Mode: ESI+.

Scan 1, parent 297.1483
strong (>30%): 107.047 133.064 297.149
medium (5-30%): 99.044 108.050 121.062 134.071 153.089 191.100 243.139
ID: Best ion formula, uncertain: C19H21O3+. Eluted at 184 s.

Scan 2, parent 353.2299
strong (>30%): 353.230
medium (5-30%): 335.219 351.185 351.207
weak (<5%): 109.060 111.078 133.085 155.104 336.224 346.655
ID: Mass differences fit H2O to 335.219. Formula: undetermined. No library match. Eluted at 184 s.

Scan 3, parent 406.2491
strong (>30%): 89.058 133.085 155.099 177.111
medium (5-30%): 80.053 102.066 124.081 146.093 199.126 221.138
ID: By mass alone: 133.085 C6H13O3+, 102.066 C3H8N3O+. Commonly read as 133.085 (polyethylene glycol unit), though other structures fit. Formula: undetermined. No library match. Eluted at 185 s.

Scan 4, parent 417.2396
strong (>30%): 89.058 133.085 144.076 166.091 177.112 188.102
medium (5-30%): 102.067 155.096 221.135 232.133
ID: Likely magnesium adduct ion: MgC13H37N4O9+. Eluted at 185 s.

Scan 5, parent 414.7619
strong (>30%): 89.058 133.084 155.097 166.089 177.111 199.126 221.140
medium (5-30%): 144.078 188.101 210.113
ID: Formula: undetermined. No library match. Eluted at 185 s.

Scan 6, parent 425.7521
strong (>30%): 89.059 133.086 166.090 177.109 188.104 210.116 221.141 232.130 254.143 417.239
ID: By mass alone: 133.086 C6H13O3+, 89.059 C4H9O2+. Commonly read as 133.086 (polyethylene glycol unit), 89.059 (polyethylene glycol unit), though other structures fit. Formula: undetermined. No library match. Eluted at 186 s.

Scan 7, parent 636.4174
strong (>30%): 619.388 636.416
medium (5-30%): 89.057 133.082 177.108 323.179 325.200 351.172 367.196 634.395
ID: Best ion formula, uncertain: C28H62NO14+. A better scan would help confirm this. Eluted at 187 s.

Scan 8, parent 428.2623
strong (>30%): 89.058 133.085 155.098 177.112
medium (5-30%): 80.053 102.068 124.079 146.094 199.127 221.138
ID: Best ion formula, uncertain: C22H38NO7+. A better scan would help confirm this. Eluted at 189 s.
Peaks:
221.138 = C10H21O5+
177.112 = C8H17O4+
133.085 = C6H13O3+

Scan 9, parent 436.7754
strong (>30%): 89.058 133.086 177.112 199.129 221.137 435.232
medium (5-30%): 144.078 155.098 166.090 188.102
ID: By mass alone: 133.086 C6H13O3+. Commonly read as 133.086 (polyethylene glycol unit), though other structures fit. Formula: undetermined. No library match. Eluted at 189 s.

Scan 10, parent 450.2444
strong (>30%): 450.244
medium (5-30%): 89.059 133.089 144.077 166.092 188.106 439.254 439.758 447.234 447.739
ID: Best ion formula, uncertain: C22H37NNaO7+. This ion alone may not settle the call. Eluted at 189 s.

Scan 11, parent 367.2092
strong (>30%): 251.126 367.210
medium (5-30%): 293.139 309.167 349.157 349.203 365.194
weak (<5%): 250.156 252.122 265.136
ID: Best ion formula, uncertain: C18H32NaO6+. Eluted at 191 s.

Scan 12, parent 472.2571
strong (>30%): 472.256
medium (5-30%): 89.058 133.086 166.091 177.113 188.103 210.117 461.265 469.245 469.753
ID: By mass alone: 133.086 C6H13O3+. Commonly read as 133.086 (polyethylene glycol unit), though other structures fit. Formula: undetermined. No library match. Eluted at 192 s.

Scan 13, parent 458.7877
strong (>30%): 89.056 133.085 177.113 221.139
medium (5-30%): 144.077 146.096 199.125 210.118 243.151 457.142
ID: By mass alone: 146.096 C10H12N+. Formula: undetermined. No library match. Eluted at 192 s.

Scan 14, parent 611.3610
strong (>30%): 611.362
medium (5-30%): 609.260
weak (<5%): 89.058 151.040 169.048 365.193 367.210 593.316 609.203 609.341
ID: Best ion formula, uncertain: C27H56NaO13+. This ion alone may not settle the call. Eluted at 193 s.

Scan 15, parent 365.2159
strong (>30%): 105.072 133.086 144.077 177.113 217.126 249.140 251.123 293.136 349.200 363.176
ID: By mass alone: 133.086 C6H13O3+. Commonly read as 133.086 (polyethylene glycol unit), though other structures fit. Formula: undetermined. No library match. Eluted at 193 s.
